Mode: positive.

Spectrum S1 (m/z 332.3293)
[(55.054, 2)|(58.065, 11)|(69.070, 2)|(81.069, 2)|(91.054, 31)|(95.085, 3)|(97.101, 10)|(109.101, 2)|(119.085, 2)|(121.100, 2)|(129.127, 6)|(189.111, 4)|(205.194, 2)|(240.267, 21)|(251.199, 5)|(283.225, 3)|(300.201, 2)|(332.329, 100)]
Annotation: [M]+ of C23H42N; probably Benzyl-dimethyl-tetradecylammonium, CCCCCCCCCCCCCC[N+](C)(C)Cc1ccccc1 or a near isomer. Estimated probability 0.80. Eluted at 10.4 min.
Candidates for C23H42N [M]+, with the chance of each: Benzyl-dimethyl-tetradecylammonium, CCCCCCCCCCCCCC[N+](C)(C)Cc1ccccc1 (0.80) | something else (0.20)
Peak formulas, by exact mass: 55.054 C4H7+ | 58.065 C3H8N+ | 69.070 C5H9+ | 81.069 C6H9+ | 91.054 C7H7+ | 95.085 C7H11+ | 97.101 C7H13+ | 109.101 C8H13+ | 119.085 C9H11+ | 121.100 C9H13+ | 205.194 C15H25+ | 240.267 C16H34N+ loss of C7H8 | 332.329 precursor

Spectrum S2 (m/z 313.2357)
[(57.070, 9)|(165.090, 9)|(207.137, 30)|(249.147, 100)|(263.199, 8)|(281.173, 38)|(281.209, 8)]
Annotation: Composition C18H33O4+; not identified further. Another ion of the same compound would help confirm this. Some main peaks are unassigned, so the spectrum may be mixed. Eluted at 10.0 min.

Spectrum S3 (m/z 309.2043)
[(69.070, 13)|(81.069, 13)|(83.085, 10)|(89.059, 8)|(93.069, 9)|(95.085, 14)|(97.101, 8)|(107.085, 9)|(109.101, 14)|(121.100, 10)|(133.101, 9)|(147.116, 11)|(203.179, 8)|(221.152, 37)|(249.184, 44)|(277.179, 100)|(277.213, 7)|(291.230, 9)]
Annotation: Ion C18H29O4+, likely [M+H]+ of C18H28O4; structure open. Estimated probability 0.87. Eluted at 9.9 min.
Peak formulas, by exact mass: 69.070 C5H9+ | 81.069 C6H9+ | 83.085 C6H11+ | 93.069 C7H9+ | 95.085 C7H11+ | 97.101 C7H13+ | 107.085 C8H11+ | 109.101 C8H13+ | 121.100 C9H13+ | 133.101 C10H13+ | 147.116 C11H15+ | 203.179 C15H23+ | 221.152 C14H21O2+ loss of C4H8O2 | 249.184 C16H25O2+ loss of C2H4O2 | 277.179 C17H25O3+ loss of CH4O

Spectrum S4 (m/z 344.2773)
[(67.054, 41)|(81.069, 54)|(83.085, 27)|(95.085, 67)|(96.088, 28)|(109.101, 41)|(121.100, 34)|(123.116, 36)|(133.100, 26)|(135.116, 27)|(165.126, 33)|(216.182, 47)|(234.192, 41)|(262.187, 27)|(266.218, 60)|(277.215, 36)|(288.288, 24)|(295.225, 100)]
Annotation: Composition C19H38NO4+; not identified further. This scan alone may not settle the call. Estimated probability 0.95. Eluted at 10.1 min.
Peak formulas, by exact mass: 67.054 C5H7+ | 81.069 C6H9+ | 83.085 C6H11+ | 95.085 C7H11+ | 109.101 C8H13+ | 121.100 C9H13+ | 123.116 C9H15+ | 133.100 C10H13+ | 135.116 C10H15+ | 165.126 C11H17O+ | 277.215 C18H29O2+ loss of CH9NO2 | 288.288 C17H38NO2+ loss of C2O2 | 295.225 C18H31O3+ loss of CH7NO

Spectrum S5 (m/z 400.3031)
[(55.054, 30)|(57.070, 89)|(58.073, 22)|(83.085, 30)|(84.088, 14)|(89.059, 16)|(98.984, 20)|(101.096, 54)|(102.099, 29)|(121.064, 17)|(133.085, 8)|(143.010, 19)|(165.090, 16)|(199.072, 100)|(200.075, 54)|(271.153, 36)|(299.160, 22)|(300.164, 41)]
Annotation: Ion C22H42NO5+, likely [M+NH4]+ of C22H38O5; structure open. Some main peaks are unassigned, so the spectrum may be mixed. Eluted at 10.1 min.

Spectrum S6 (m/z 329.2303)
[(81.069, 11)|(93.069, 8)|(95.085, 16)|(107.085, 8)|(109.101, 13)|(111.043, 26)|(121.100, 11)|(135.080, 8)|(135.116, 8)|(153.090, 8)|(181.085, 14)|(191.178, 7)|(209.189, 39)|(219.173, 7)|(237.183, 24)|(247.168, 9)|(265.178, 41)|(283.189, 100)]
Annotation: Ion C18H33O5+, likely [M+H]+ of C18H32O5; structure open. Estimated probability 0.87. Eluted at 10.1 min.
Peak formulas, by exact mass: 81.069 C6H9+ | 93.069 C7H9+ | 95.085 C7H11+ | 107.085 C8H11+ | 109.101 C8H13+ | 111.043 C6H7O2+ | 121.100 C9H13+ | 135.080 C9H11O+ | 135.116 C10H15+ | 153.090 C9H13O2+ | 191.178 C14H23+ | 209.189 C14H25O+ | 219.173 C15H23O+ | 237.183 C15H25O2+ loss of C3H8O3 | 247.168 C16H23O2+ loss of C2H10O3 | 265.178 C16H25O3+ loss of C2H8O2 | 283.189 C16H27O4+ loss of C2H6O

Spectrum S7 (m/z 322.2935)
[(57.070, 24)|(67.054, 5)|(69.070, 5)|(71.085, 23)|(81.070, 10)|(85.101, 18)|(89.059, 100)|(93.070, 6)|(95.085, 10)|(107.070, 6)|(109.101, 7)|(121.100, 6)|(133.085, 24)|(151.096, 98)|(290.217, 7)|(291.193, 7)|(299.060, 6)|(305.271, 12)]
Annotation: [M+NH4]+ of C17H36O4; probably 2-[2-(2-undecoxyethoxy)ethoxy]ethanol, CCCCCCCCCCCOCCOCCOCCO or a near isomer. Estimated probability 0.70. Eluted at 10.4 min.
Candidates for C17H36O4 [M+NH4]+, with the chance of each: 2-[2-(2-undecoxyethoxy)ethoxy]ethanol, CCCCCCCCCCCOCCOCCOCCO (0.70) | something else (0.30)
Peak formulas, by exact mass: 57.070 C4H9+ | 67.054 C5H7+ | 69.070 C5H9+ | 71.085 C5H11+ | 81.070 C6H9+ | 85.101 C6H13+ | 93.070 C7H9+ | 95.085 C7H11+ | 107.070 C4H11O3+ | 109.101 C8H13+ | 121.100 C9H13+ | 151.096 C6H15O4+

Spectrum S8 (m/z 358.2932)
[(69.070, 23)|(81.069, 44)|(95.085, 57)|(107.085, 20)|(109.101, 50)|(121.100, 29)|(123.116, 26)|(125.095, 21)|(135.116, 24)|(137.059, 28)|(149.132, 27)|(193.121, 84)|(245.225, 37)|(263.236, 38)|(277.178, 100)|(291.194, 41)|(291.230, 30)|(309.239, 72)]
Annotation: Ion C20H40NO4+, likely [M+NH4]+ of C20H36O4; structure open. Estimated probability 0.80. Eluted at 10.2 min.
Peak formulas, by exact mass: 69.070 C5H9+ | 81.069 C6H9+ | 95.085 C7H11+ | 107.085 C8H11+ | 109.101 C8H13+ | 121.100 C9H13+ | 123.116 C9H15+ | 125.095 C8H13O+ | 135.116 C10H15+ | 137.059 C8H9O2+ | 149.132 C11H17+ | 193.121 C12H17O2+ | 245.225 C18H29+ | 263.236 C18H31O+ loss of C2H9NO3 | 291.230 C19H31O2+ loss of CH9NO2

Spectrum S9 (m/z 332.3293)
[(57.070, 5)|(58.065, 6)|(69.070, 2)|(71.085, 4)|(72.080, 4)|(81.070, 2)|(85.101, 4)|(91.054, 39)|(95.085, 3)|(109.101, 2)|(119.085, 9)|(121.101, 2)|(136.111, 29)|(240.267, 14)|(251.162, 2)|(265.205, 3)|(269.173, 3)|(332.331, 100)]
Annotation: Candidate ion formulas, none certain: C23H42N+, score 0.87. Under C23H42N+: fragment formulas: 240.267 C16H34N+, 136.111 C9H14N+, 121.101 C9H13+, 119.085 C9H11+, 109.101 C8H13+, 95.085 C7H11+, 91.054 C7H7+, 85.101 C6H13+, 81.070 C6H9+, 72.080 C4H10N+, 71.085 C5H11+, 69.070 C5H9+, 58.065 C3H8N+, 57.070 C4H9+. Eluted at 10.2 min.

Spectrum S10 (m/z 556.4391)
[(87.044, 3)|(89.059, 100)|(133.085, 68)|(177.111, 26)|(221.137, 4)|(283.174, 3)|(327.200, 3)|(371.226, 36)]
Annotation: [M+NH4]+ of C28H58O9; probably Octaethylene glycol monododecyl ether, CCCCCCCCCCCCOCCOCCOCCOCCOCCOCCOCCOCCO or a near isomer. Likely class: Organooxygen compounds. Estimated probability 0.75. Eluted at 10.5 min.
Candidates for C28H58O9 [M+NH4]+, with the chance of each: Octaethylene glycol monododecyl ether, CCCCCCCCCCCCOCCOCCOCCOCCOCCOCCOCCOCCO (0.75) | something else (0.25)
Peak formulas, by exact mass: 89.059 C4H9O2+ | 133.085 C6H13O3+ | 177.111 C8H17O4+ | 221.137 C10H21O5+ | 371.226 C16H35O9+

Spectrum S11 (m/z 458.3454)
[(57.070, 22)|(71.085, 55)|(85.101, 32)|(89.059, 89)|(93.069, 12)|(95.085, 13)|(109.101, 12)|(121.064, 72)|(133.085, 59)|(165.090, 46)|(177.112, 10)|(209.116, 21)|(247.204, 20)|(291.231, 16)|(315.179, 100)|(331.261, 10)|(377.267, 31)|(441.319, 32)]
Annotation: Tentatively CCCCCCCCCc1ccc(OCCOCCOCCOCCOCCO)cc1 or a related isomer (C25H44O6, [M+NH4]+). Estimated probability 0.51. Eluted at 10.4 min.
Candidates for C25H44O6 [M+NH4]+, with the chance of each: CCCCCCC(C)(C)c1ccc(OCCOCCOCCOCCOCCO)cc1 (0.28) | CCCCCCCCCc1ccc(OCCOCCOCCOCCOCCO)cc1 (0.14) | something else (0.58)
Peak formulas, by exact mass: 57.070 C4H9+ | 71.085 C5H11+ | 85.101 C6H13+ | 93.069 C7H9+ | 95.085 C7H11+ | 109.101 C8H13+ | 121.064 C8H9O+ | 165.090 C10H13O2+ | 209.116 C12H17O3+ | 247.204 C17H27O+ | 315.179 C16H27O6+ | 331.261 C22H35O2+ | 377.267 C23H37O4+ loss of C2H11NO2 | 441.319 C25H45O6+ loss of NH3

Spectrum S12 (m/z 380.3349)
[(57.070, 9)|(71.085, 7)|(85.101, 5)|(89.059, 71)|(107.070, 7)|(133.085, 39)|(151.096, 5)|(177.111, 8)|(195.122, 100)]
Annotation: Tentatively 3,6,9,12-Tetraoxatetracosan-1-ol, CCCCCCCCCCCCOCCOCCOCCOCCO or a related isomer (C20H42O5, [M+NH4]+). Likely class: Organooxygen compounds. Estimated probability 0.69. Eluted at 10.3 min.
Candidates for C20H42O5 [M+NH4]+, with the chance of each: 3,6,9,12-Tetraoxatetracosan-1-ol, CCCCCCCCCCCCOCCOCCOCCOCCO (0.69) | 2-[2-[2-(2-dodecan-2-yloxyethoxy)ethoxy]ethoxy]ethanol, CCCCCCCCCCC(C)OCCOCCOCCOCCO (0.09) | 2-[2-[2-(2-dodecan-3-yloxyethoxy)ethoxy]ethoxy]ethanol, CCCCCCCCCC(CC)OCCOCCOCCOCCO (0.06) | something else (0.16)
Peak formulas, by exact mass: 57.070 C4H9+ | 71.085 C5H11+ | 85.101 C6H13+ | 107.070 C4H11O3+ | 151.096 C6H15O4+ | 195.122 C8H19O5+

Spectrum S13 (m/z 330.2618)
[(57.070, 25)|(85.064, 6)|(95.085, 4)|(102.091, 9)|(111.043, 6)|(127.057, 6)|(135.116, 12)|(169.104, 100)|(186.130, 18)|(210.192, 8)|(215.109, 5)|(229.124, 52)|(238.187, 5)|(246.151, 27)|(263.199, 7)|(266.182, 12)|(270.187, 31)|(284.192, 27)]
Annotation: Best ion formula, uncertain: C18H36NO4+. Some main peaks are unassigned, so the spectrum may be mixed. Eluted at 10.1 min.

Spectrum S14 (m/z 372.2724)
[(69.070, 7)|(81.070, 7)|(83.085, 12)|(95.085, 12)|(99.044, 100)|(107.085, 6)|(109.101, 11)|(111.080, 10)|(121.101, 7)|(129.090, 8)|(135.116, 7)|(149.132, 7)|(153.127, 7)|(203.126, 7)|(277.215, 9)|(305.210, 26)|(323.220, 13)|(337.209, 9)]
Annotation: Ion C20H38NO5+, likely [M+NH4]+ of C20H34O5; structure open. Estimated probability 0.83. Eluted at 9.9 min.
Peak formulas, by exact mass: 69.070 C5H9+ | 81.070 C6H9+ | 83.085 C6H11+ | 95.085 C7H11+ | 99.044 C5H7O2+ | 107.085 C8H11+ | 109.101 C8H13+ | 111.080 C7H11O+ | 121.101 C9H13+ | 129.090 C7H13O2+ | 135.116 C10H15+ | 149.132 C11H17+ | 153.127 C10H17O+ | 203.126 C10H19O4+ | 277.215 C18H29O2+ loss of C2H9NO3 | 305.210 C19H29O3+ loss of CH9NO2 | 323.220 C19H31O4+ loss of CH7NO

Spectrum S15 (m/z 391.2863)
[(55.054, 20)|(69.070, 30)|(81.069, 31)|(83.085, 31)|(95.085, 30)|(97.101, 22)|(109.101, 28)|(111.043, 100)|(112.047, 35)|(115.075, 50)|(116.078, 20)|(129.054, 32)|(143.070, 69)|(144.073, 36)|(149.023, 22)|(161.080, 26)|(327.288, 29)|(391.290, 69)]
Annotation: Best ion formula, uncertain: C20H40NO6+. What was isolated is the M+1 isotope of that ion. Estimated probability 0.61. Eluted at 10.5 min.

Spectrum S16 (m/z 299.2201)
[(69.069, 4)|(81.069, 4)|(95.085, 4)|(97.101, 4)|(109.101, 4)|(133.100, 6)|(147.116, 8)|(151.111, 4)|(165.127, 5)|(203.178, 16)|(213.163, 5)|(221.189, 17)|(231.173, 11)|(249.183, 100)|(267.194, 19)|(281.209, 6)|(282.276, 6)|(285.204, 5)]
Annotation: A weak lead: FA 16:2;O2 methyl ester, C17H30O4, [M+H]+. Estimated probability 0.55. Eluted at 9.9 min.
Peak formulas, by exact mass: 69.069 C5H9+ | 81.069 C6H9+ | 95.085 C7H11+ | 109.101 C8H13+ | 133.100 C10H13+ | 147.116 C11H15+ | 151.111 C10H15O+ | 165.127 C11H17O+ | 203.178 C15H23+ loss of C2H8O4 | 213.163 C16H21+ loss of CH10O4 | 221.189 C15H25O+ loss of C2H6O3 | 231.173 C16H23O+ loss of CH8O3 | 249.183 C16H25O2+ loss of CH6O2 | 267.194 C16H27O3+ loss of CH4O | 281.209 C17H29O3+ loss of H2O | 285.204 C16H29O4+ loss of CH2

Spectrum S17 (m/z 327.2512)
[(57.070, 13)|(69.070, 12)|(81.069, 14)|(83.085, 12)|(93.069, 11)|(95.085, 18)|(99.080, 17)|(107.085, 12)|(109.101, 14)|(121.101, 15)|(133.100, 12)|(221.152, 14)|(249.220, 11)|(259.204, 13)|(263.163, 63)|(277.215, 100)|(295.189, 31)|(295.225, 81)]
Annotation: Ion C19H35O4+, likely [M+H]+ of C19H34O4; structure open. Estimated probability 0.87. Eluted at 10.2 min.
Peak formulas, by exact mass: 57.070 C4H9+ | 69.070 C5H9+ | 81.069 C6H9+ | 83.085 C6H11+ | 93.069 C7H9+ | 95.085 C7H11+ | 99.080 C6H11O+ | 107.085 C8H11+ | 109.101 C8H13+ | 121.101 C9H13+ | 133.100 C10H13+ | 249.220 C17H29O+ loss of C2H6O3 | 259.204 C18H27O+ loss of CH8O3 | 277.215 C18H29O2+ loss of CH6O2 | 295.225 C18H31O3+ loss of CH4O

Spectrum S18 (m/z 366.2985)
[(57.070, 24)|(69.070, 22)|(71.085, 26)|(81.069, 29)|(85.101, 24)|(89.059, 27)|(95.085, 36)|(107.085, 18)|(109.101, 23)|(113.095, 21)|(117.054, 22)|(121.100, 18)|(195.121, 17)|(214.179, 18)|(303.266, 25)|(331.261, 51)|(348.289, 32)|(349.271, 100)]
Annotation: Composition C22H40NO3+; not identified further. Estimated probability 0.99. Eluted at 10.2 min.
Peak formulas, by exact mass: 57.070 C4H9+ | 69.070 C5H9+ | 71.085 C5H11+ | 81.069 C6H9+ | 85.101 C6H13+ | 95.085 C7H11+ | 107.085 C8H11+ | 109.101 C8H13+ | 113.095 C7H13O+ | 117.054 C5H9O3+ | 121.100 C9H13+ | 214.179 C12H24NO2+ | 303.266 C21H35O+ loss of CH5NO2 | 331.261 C22H35O2+ loss of H2O + NH3

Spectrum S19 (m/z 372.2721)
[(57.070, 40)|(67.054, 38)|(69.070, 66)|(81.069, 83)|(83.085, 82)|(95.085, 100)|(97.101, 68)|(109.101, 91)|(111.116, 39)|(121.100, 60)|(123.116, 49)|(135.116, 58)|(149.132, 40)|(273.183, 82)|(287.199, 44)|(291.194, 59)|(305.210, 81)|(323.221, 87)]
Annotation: Best ion formula, uncertain: C20H38NO5+. Estimated probability 0.81. Eluted at 10.2 min.
Peak formulas, by exact mass: 57.070 C4H9+ | 67.054 C5H7+ | 69.070 C5H9+ | 81.069 C6H9+ | 83.085 C6H11+ | 95.085 C7H11+ | 97.101 C7H13+ | 109.101 C8H13+ | 111.116 C8H15+ | 121.100 C9H13+ | 123.116 C9H15+ | 135.116 C10H15+ | 149.132 C11H17+ | 273.183 C18H25O2+ loss of C2H13NO3 | 287.199 C19H27O2+ loss of CH11NO3 | 291.194 C18H27O3+ loss of C2H11NO2 | 305.210 C19H29O3+ loss of CH9NO2

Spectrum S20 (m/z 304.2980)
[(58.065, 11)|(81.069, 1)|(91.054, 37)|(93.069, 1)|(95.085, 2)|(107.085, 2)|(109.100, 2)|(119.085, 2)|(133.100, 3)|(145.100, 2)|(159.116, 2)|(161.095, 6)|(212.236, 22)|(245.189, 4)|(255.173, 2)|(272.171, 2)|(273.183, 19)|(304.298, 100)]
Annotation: Best ion formula, uncertain: C21H38N+. Another ion of the same compound would help confirm this. Estimated probability 0.53. Eluted at 10.1 min.
Peak formulas, by exact mass: 58.065 C3H8N+ | 81.069 C6H9+ | 91.054 C7H7+ | 95.085 C7H11+ | 107.085 C8H11+ | 109.100 C8H13+ | 119.085 C9H11+ | 133.100 C10H13+ | 145.100 C11H13+ | 159.116 C12H15+ | 212.236 C14H30N+ loss of C7H8 | 304.298 precursor

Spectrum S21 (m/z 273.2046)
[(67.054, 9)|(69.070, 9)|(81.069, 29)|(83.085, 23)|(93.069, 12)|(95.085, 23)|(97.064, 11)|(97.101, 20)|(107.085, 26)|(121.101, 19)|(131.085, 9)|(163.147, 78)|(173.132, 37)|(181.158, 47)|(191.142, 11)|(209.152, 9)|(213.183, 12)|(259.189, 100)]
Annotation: Ion C15H29O4+, likely [M+H]+ of C15H28O4; structure open. Estimated probability 0.99. Eluted at 10.3 min.
Candidates for C15H28O4 [M+H]+, with the chance of each: Dimethyl brassylate, COC(=O)CCCCCCCCCCCC(=O)OC (0.15) | something else (0.85)
Peak formulas, by exact mass: 67.054 C5H7+ | 69.070 C5H9+ | 81.069 C6H9+ | 83.085 C6H11+ | 93.069 C7H9+ | 95.085 C7H11+ | 97.064 C6H9O+ | 97.101 C7H13+ | 107.085 C8H11+ | 121.101 C9H13+ | 131.085 C10H11+ | 163.147 C12H19+ | 173.132 C13H17+ | 181.158 C12H21O+ loss of C3H8O3 | 191.142 C13H19O+ loss of C2H10O3 | 209.152 C13H21O2+ loss of C2H8O2 | 213.183 C13H25O2+ loss of C2H4O2 | 259.189 C14H27O4+ loss of CH2

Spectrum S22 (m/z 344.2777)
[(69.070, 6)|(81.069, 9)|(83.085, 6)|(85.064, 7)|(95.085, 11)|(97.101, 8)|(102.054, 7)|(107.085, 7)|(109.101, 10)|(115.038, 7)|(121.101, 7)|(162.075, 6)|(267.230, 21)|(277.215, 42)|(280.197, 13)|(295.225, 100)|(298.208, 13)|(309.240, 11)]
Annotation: Tentatively methyl 7,12-dioxooctadecanoate, CCCCCCC(=O)CCCCC(=O)CCCCCC(=O)OC or a related isomer (C19H34O4, [M+NH4]+). Estimated probability 0.51. Eluted at 10.2 min.
Peak formulas, by exact mass: 69.070 C5H9+ | 81.069 C6H9+ | 83.085 C6H11+ | 85.064 C5H9O+ | 95.085 C7H11+ | 97.101 C7H13+ | 107.085 C8H11+ | 109.101 C8H13+ | 115.038 C5H7O3+ | 121.101 C9H13+ | 162.075 C6H12NO4+ | 267.230 C17H31O2+ loss of C2H7NO2 | 277.215 C18H29O2+ loss of CH9NO2 | 295.225 C18H31O3+ loss of CH7NO | 309.240 C19H33O3+ loss of H2O + NH3

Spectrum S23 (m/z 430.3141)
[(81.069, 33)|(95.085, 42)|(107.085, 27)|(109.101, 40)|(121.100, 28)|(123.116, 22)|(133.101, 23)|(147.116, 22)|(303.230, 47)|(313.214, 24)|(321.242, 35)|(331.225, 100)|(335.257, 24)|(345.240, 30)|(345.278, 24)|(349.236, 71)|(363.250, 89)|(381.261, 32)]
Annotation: Candidate ion formulas, none certain: C23H44NO6+, score 0.88. Under C23H44NO6+: fragments: 381.261 C22H37O5+, 363.250 C22H35O4+, 349.236 C21H33O4+, 345.240 C22H33O3+, 335.257 C21H35O3+, 331.225 C21H31O3+, 321.242 C20H33O3+, 313.214 C21H29O2+, 303.230 C20H31O2+, 147.116 C11H15+, 133.101 C10H13+, 123.116 C9H15+, 121.100 C9H13+, 109.101 C8H13+, 107.085 C8H11+, 95.085 C7H11+, 81.069 C6H9+. Eluted at 10.3 min.

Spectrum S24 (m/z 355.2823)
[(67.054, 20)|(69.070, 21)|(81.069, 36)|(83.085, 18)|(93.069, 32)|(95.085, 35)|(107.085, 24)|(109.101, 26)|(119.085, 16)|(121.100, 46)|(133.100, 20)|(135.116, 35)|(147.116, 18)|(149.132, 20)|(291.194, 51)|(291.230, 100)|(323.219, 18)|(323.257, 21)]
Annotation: Ion C21H39O4+, likely [M+H]+ of C21H38O4; structure open. Estimated probability 0.85. Eluted at 10.4 min.
Peak formulas, by exact mass: 67.054 C5H7+ | 69.070 C5H9+ | 81.069 C6H9+ | 83.085 C6H11+ | 93.069 C7H9+ | 95.085 C7H11+ | 107.085 C8H11+ | 109.101 C8H13+ | 119.085 C9H11+ | 121.100 C9H13+ | 133.100 C10H13+ | 135.116 C10H15+ | 147.116 C11H15+ | 149.132 C11H17+ | 291.230 C19H31O2+ loss of C2H8O2 | 323.257 C20H35O3+ loss of CH4O

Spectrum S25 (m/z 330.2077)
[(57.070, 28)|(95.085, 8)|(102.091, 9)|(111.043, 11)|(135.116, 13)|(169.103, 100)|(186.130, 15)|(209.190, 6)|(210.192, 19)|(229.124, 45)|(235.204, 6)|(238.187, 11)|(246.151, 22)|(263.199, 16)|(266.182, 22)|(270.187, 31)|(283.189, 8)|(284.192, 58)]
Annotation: Ion C17H32NO3S+, likely [M+H]+ of C17H31NO3S; structure open. This scan alone may not settle the call. Estimated probability 0.86. Eluted at 10.1 min.
Peak formulas, by exact mass: 57.070 C4H9+ | 95.085 C7H11+ | 102.091 C5H12NO+ | 111.043 C6H7O2+ | 135.116 C10H15+ | 169.103 C10H17S+ | 186.130 C10H20NS+ | 209.190 C14H25O+ | 229.124 C12H21O2S+ | 235.204 C16H27O+ loss of CH5NO2S | 246.151 C12H24NO2S+ loss of C5H8O | 263.199 C17H27O2+ loss of H5NOS | 270.187 C15H28NOS+ loss of C2H4O2

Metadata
Source given for the study: environmental samples
This injection: material: algae extract 5% in marine DOM; method: laboratory 30; extract: PPL solid-phase extraction
Data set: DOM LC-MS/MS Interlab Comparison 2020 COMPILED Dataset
